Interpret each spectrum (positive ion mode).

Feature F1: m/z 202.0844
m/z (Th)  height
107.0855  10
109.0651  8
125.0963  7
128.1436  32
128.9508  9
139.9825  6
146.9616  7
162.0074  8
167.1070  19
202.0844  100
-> Ion formula C10H13NNaO2+; adduct and structure open. This ion alone may not settle the call. tR 227 s.

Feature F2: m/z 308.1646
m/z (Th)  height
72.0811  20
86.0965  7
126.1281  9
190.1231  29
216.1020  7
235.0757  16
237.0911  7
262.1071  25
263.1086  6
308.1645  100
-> Ion formula probably C20H22NO2+. Estimated probability 0.51. tR 221 s.
Annotated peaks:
72.0811 C4H10N+
86.0965 C5H12N+
126.1281 C8H16N+
190.1231 C12H16NO+
216.1020 C13H14NO2+ loss of C7H8
235.0757 C16H11O2+ loss of C4H11N
237.0911 C16H13O2+ loss of C4H9N
308.1645 precursor

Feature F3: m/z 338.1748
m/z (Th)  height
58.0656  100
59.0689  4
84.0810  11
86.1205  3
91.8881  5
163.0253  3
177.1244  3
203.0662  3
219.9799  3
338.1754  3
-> Formula candidates: C21H24NO3+ (40% of fragment height). If C21H24NO3+: fragments: 84.0810 C5H10N+, 58.0656 C3H8N+. tR 226 s.

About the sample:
Mass spectrometer: Q Exactive
Study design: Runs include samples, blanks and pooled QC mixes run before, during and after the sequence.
Run type: pooled QC
Method: end of sequence
Study: Laboratory UC Berkeley Metabolomics
Keywords: metabolomics, LC/MS
MassIVE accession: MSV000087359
